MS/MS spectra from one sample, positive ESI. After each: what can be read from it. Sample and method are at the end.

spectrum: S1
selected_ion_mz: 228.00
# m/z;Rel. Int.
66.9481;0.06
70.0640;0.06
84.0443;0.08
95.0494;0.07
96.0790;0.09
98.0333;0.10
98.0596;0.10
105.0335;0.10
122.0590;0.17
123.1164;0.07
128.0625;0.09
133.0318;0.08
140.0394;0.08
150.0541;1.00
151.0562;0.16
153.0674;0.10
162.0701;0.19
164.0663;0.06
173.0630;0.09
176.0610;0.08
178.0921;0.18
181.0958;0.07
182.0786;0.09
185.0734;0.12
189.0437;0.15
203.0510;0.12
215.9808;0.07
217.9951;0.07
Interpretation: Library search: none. No formula scored well. Retention 4.1 min. CE 15.

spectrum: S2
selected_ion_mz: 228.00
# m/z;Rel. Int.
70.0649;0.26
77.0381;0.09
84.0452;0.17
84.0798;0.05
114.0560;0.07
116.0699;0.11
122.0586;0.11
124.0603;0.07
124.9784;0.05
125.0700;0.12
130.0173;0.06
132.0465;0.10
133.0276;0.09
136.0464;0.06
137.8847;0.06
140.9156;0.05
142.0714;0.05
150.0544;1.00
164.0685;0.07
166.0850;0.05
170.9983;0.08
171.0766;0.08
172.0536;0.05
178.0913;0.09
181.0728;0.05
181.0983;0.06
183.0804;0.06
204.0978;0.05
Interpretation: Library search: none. No formula scored well. Retention 4.1 min. CE 15.

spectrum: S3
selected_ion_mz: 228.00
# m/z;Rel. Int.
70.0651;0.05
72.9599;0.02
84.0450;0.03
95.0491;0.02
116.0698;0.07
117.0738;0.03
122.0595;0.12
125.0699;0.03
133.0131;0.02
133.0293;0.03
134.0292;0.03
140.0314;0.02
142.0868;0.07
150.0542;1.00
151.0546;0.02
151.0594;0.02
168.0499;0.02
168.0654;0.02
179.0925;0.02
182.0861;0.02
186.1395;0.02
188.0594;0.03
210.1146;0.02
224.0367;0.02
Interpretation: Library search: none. No formula scored well. Retention 4.1 min. CE 15.

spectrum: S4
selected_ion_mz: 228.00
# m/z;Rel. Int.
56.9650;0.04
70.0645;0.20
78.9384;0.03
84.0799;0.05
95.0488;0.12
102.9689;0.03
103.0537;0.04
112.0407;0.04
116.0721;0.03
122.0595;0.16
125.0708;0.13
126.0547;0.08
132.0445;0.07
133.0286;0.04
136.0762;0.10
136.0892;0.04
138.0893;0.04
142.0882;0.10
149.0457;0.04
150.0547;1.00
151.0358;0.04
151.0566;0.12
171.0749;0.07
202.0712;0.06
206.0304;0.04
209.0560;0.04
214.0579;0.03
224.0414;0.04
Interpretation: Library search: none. No formula scored well. Retention 4.2 min. CE 15.

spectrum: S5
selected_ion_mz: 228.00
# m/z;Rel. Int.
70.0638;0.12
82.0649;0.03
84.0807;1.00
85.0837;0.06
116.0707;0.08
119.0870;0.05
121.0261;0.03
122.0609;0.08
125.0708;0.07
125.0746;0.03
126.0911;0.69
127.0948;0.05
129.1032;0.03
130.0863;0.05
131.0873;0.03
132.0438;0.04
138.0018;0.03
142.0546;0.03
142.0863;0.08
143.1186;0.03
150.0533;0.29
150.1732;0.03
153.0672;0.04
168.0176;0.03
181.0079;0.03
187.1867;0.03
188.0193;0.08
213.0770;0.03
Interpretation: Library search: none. No formula scored well. Retention 4.2 min. CE 15.

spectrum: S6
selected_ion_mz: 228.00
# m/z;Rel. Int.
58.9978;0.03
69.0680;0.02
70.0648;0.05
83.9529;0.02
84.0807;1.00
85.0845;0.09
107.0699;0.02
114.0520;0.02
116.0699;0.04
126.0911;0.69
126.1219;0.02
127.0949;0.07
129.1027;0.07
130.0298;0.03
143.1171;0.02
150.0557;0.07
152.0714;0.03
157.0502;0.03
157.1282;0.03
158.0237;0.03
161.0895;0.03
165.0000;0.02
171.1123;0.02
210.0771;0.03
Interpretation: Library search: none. No formula scored well. Retention 4.2 min. CE 15.

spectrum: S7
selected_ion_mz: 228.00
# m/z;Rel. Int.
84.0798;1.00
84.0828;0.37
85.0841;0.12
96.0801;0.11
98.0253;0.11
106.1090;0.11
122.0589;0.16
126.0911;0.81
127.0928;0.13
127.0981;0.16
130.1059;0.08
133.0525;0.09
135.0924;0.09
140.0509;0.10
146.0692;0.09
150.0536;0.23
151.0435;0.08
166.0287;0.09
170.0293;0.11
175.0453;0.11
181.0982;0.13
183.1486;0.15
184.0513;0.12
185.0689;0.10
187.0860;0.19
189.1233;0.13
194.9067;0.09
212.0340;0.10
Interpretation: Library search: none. No formula scored well. Retention 4.3 min. CE 15.

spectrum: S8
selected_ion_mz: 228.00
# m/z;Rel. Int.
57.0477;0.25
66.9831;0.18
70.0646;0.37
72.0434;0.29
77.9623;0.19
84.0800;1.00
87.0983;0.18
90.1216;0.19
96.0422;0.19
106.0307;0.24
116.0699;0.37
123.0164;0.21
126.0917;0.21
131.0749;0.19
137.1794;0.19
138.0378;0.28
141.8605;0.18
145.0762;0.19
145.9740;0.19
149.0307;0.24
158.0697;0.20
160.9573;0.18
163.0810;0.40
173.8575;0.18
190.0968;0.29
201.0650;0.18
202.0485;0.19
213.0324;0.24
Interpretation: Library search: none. No formula scored well. Retention 4.3 min. CE 15.

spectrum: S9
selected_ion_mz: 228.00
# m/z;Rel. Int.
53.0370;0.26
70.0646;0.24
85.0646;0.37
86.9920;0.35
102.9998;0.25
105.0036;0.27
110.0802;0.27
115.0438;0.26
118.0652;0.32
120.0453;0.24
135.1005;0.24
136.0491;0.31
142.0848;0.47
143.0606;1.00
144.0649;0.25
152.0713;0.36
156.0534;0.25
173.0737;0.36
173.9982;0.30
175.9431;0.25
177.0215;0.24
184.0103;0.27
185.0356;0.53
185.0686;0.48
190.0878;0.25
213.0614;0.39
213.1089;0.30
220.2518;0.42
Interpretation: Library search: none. No formula scored well. Retention 4.4 min. CE 15.

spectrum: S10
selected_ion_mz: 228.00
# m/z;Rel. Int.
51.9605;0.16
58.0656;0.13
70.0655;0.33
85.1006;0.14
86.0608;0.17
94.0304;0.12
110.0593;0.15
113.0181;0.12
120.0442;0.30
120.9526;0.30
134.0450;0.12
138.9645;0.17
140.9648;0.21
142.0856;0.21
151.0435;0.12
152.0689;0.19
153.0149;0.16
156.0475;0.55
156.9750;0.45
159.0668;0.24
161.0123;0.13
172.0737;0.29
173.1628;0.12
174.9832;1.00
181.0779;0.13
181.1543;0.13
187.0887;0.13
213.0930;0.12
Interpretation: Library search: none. No formula scored well. Retention 4.4 min. CE 15.

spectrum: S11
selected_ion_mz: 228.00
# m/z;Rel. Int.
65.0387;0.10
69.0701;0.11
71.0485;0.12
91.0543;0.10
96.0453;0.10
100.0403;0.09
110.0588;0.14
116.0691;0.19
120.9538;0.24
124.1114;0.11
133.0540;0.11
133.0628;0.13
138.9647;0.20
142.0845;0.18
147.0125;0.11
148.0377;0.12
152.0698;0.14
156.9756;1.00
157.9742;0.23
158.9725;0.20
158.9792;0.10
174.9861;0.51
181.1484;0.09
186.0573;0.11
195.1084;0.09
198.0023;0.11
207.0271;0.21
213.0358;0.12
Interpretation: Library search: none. No formula scored well. Retention 4.4 min. CE 15.

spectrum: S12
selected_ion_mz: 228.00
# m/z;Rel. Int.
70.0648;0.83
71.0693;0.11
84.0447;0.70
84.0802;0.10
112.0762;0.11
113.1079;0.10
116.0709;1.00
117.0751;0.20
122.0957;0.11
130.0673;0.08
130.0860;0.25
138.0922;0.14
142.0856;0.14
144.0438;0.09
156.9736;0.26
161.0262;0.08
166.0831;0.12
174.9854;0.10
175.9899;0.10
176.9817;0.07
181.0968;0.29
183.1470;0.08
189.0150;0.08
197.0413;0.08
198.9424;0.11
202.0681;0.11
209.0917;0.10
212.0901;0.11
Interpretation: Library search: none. No formula scored well. Retention 4.5 min. CE 15.

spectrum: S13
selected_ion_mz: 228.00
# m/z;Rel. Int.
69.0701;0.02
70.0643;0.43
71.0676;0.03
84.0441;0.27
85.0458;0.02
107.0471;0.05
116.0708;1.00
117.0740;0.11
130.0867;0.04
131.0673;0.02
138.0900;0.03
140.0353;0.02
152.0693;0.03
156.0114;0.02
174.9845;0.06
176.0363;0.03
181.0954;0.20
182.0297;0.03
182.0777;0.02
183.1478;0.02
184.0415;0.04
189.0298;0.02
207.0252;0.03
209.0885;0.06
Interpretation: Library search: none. No formula scored well. Retention 4.5 min. CE 15.

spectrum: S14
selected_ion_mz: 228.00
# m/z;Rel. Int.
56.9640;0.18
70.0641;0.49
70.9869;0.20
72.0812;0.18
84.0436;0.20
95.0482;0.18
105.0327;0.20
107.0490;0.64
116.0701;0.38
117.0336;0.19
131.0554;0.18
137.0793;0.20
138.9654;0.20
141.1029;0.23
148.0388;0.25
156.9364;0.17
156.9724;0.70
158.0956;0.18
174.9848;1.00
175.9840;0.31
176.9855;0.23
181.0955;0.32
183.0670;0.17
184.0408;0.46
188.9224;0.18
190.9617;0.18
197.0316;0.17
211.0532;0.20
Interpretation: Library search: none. No formula scored well. Retention 4.6 min. CE 15.

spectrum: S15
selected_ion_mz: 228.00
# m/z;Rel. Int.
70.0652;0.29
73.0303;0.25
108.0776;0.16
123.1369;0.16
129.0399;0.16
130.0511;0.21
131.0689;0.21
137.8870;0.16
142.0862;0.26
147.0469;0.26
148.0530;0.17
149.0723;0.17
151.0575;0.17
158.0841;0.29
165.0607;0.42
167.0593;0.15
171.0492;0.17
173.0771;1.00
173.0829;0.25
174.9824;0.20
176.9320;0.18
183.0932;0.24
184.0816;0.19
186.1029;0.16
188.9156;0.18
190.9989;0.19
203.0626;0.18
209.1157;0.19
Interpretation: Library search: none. No formula scored well. Retention 4.7 min. CE 15.

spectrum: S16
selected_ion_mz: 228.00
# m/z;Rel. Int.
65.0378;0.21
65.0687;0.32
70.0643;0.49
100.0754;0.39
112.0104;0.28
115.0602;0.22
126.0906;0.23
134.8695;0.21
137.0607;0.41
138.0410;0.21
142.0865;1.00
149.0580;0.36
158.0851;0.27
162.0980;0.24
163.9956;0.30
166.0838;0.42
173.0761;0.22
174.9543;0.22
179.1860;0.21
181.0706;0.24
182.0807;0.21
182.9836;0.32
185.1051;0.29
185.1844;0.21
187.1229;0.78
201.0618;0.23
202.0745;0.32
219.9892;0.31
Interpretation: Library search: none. No formula scored well. Retention 4.7 min. CE 15.

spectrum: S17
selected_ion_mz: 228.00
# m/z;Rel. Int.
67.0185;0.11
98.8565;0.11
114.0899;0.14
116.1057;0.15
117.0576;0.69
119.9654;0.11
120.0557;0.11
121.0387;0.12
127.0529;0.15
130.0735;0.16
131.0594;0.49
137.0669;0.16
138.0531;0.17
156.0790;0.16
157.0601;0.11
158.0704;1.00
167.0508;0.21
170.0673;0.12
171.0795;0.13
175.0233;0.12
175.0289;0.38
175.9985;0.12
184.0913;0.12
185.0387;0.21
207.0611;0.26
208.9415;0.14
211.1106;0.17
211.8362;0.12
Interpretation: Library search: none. No formula scored well. Retention 4.8 min. CE 15.

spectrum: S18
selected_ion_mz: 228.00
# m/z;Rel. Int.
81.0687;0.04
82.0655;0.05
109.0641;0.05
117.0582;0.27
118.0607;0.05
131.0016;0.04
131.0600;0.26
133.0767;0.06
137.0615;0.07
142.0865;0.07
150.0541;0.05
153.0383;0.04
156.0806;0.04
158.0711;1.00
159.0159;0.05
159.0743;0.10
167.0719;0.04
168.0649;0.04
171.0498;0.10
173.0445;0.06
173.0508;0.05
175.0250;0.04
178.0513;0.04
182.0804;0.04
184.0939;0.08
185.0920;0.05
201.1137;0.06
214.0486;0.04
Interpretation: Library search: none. No formula scored well. Retention 4.9 min. CE 15.

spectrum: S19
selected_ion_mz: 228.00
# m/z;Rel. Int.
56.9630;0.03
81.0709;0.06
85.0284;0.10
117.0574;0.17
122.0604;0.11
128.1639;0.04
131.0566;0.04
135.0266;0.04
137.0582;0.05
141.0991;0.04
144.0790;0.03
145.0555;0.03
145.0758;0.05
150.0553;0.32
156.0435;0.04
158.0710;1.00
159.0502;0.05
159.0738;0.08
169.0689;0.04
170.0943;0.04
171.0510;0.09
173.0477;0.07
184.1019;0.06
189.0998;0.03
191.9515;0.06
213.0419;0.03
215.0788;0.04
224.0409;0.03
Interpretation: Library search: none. No formula scored well. Retention 4.9 min. CE 15.

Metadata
Acquired on: Waters SYNAPT G2-S
